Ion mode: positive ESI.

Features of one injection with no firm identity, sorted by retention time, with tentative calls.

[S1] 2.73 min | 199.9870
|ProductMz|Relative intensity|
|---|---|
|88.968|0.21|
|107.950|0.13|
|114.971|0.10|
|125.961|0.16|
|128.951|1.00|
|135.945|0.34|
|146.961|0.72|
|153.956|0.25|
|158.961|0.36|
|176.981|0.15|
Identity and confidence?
Reads as inorganic or metal-containing ion. Confidence 0.80.

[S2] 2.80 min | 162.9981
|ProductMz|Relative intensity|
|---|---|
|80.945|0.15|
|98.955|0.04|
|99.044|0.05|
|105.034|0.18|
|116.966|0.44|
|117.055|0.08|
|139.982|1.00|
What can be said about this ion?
Reads as inorganic or metal-containing ion. Confidence 0.80.

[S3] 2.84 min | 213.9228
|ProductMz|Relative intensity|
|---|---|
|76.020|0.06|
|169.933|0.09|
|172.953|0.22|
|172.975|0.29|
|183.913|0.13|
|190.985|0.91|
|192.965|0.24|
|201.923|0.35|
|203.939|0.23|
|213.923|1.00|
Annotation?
Reads as inorganic or metal-containing ion. Confidence 0.80.

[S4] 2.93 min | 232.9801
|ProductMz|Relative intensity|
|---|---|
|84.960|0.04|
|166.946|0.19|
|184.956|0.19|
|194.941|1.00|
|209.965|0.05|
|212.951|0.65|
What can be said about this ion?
Reads as inorganic or metal-containing ion. Confidence 0.80.

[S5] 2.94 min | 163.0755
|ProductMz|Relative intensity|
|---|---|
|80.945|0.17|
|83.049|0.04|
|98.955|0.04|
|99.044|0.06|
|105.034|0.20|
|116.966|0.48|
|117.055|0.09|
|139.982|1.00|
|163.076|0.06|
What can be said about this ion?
Best ion formula, uncertain: C10H11O2+. The call may need more than this one scan. Much of the strong signal is not assigned to this ion.

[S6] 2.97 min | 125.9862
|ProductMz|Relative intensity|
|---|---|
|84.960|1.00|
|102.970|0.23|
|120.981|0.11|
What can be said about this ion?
Likely calcium adduct ion: CaC3H4NO2+. Confidence 0.65.

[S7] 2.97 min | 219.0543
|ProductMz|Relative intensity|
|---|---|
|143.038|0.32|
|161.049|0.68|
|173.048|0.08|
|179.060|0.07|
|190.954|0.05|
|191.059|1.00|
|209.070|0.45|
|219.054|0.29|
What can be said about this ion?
Likely calcium adduct ion: CaC7H15O5+. A better scan would help confirm this. Confidence 0.82.

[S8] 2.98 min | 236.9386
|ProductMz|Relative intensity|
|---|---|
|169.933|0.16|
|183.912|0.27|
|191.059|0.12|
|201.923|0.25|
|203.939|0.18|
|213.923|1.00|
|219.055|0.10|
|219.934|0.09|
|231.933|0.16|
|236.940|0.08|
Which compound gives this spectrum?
Reads as inorganic or metal-containing ion. Confidence 0.80.

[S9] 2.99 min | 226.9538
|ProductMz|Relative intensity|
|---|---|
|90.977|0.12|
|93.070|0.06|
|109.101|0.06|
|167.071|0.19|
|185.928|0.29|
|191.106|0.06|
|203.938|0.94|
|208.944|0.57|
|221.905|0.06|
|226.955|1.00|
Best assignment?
Precursor loses H2O to 208.944. No confident formula. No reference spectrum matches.

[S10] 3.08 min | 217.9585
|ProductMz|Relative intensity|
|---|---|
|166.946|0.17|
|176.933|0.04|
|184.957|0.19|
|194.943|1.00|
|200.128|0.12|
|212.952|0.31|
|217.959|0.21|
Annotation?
Reads as inorganic or metal-containing ion. Confidence 0.80.

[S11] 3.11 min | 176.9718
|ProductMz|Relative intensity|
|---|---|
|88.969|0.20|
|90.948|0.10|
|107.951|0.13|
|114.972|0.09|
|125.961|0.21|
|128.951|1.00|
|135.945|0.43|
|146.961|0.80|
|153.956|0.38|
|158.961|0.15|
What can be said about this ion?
Reads as inorganic or metal-containing ion. Confidence 0.80.

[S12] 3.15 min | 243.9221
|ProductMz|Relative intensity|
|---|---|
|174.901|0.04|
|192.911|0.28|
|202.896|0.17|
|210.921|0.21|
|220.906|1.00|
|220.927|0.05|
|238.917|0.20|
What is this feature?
Reads as inorganic or metal-containing ion. Confidence 0.80.

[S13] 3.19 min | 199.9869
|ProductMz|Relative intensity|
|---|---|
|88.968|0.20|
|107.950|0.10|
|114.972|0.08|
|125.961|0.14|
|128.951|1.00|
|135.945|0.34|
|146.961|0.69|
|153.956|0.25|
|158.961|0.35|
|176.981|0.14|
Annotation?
Reads as inorganic or metal-containing ion. Confidence 0.80.

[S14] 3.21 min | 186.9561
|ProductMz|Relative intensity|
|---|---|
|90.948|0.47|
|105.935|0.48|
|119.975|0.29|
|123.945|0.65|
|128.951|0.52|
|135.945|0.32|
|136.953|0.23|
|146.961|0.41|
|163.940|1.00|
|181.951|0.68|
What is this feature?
Reads as inorganic or metal-containing ion. Confidence 0.80.

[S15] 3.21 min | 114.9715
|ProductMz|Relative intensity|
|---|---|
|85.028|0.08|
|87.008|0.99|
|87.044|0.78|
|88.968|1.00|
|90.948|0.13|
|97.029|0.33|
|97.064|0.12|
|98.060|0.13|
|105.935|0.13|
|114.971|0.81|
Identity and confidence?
No confident formula. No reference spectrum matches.

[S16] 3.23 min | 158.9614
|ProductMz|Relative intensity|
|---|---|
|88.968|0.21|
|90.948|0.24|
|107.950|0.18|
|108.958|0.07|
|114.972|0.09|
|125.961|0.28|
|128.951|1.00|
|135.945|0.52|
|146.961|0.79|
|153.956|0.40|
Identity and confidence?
Reads as inorganic or metal-containing ion. Confidence 0.80.

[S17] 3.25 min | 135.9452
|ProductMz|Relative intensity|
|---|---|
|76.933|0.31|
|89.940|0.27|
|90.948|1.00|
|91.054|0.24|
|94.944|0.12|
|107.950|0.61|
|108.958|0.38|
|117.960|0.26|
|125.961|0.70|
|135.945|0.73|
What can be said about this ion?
Reads as inorganic or metal-containing ion. Confidence 0.80.

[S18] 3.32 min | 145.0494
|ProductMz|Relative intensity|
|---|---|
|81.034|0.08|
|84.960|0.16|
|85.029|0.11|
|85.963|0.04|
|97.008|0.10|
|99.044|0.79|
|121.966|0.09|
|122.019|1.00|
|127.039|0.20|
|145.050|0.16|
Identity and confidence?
Ion formula C6H9O4+; adduct and structure open.

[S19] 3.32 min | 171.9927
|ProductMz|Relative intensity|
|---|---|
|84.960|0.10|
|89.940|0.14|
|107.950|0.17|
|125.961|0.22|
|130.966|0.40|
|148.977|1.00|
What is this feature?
Reads as inorganic or metal-containing ion. Confidence 0.80.

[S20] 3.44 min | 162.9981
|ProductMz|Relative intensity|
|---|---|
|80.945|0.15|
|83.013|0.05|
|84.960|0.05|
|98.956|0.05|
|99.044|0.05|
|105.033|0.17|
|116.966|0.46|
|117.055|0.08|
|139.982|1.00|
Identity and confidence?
Reads as inorganic or metal-containing ion. Confidence 0.80.

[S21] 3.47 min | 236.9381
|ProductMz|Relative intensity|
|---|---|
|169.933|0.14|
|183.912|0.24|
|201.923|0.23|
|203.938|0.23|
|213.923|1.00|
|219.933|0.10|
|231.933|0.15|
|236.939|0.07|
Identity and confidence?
Reads as inorganic or metal-containing ion. Confidence 0.80.

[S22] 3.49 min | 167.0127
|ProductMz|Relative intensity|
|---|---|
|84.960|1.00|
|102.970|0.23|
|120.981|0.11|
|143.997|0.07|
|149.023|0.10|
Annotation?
Reads as inorganic or metal-containing ion. A better scan would help confirm this. Confidence 0.78.

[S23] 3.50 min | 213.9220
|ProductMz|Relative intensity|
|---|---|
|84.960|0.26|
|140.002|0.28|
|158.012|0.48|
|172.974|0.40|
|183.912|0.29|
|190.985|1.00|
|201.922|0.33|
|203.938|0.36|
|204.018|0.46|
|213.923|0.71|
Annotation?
Reads as inorganic or metal-containing ion. Confidence 0.80.

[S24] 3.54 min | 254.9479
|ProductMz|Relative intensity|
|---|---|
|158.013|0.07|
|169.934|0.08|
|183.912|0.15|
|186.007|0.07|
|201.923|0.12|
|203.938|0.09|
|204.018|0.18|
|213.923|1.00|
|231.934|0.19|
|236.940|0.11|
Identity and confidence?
Reads as inorganic or metal-containing ion. Confidence 0.80.

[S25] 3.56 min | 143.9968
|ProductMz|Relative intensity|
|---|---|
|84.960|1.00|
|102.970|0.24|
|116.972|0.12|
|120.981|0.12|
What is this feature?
Reads as inorganic or metal-containing ion. Confidence 0.80.

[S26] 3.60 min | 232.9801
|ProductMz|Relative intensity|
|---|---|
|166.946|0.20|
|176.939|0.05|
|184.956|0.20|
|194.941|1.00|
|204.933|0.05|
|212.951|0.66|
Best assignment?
Reads as inorganic or metal-containing ion. Confidence 0.80.

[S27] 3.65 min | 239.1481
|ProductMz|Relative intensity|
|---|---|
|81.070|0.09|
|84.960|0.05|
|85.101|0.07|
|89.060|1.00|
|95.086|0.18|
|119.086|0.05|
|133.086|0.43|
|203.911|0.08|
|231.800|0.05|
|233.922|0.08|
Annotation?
Likely pentaethylene glycol, OCCOCCOCCOCCOCCO (C10H22O6, [M+H]+). Likely class: Organooxygen compounds. Confidence 0.76.
Chance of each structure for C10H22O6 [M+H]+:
- pentaethylene glycol, OCCOCCOCCOCCOCCO 76%
- something else 24%
Assigned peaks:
- 133.086 = C6H13O3+ (piece *CCOCCOCCO)
- 119.086 = C9H11+
- 95.086 = C7H11+
- 89.060 = C4H9O2+ (piece *CCOCCO)
- 85.101 = C6H13+
- 81.070 = C6H9+

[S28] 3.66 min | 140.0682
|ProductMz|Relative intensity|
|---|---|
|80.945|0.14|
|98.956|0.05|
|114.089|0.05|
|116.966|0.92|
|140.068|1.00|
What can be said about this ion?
Reads as inorganic or metal-containing ion. Confidence 0.80.

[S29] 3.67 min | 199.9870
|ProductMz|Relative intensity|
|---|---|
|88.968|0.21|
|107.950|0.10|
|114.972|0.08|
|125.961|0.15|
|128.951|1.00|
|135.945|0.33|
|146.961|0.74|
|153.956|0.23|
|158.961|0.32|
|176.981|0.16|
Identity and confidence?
Reads as inorganic or metal-containing ion. Confidence 0.80.

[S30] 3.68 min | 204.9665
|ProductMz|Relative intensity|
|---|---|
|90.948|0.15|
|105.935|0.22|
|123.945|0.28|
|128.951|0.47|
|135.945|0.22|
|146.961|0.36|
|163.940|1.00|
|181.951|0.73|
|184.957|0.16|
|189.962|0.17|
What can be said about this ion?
Reads as inorganic or metal-containing ion. Confidence 0.80.

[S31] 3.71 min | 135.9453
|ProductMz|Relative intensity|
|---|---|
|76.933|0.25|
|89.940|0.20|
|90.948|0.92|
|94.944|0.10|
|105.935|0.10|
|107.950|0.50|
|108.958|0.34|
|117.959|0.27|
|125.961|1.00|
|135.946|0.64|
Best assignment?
Reads as inorganic or metal-containing ion. Confidence 0.80.

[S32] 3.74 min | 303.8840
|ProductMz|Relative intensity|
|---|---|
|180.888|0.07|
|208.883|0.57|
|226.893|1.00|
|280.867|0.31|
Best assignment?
Reads as inorganic or metal-containing ion. Confidence 0.80.

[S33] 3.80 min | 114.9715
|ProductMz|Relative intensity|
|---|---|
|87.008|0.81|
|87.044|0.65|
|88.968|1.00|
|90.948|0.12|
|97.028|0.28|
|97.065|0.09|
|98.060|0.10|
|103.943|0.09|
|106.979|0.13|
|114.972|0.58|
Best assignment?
No confident formula. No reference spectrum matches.

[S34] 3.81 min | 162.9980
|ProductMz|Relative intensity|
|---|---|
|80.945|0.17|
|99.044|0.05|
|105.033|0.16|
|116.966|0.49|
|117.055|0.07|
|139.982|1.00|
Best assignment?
Reads as inorganic or metal-containing ion. Confidence 0.80.
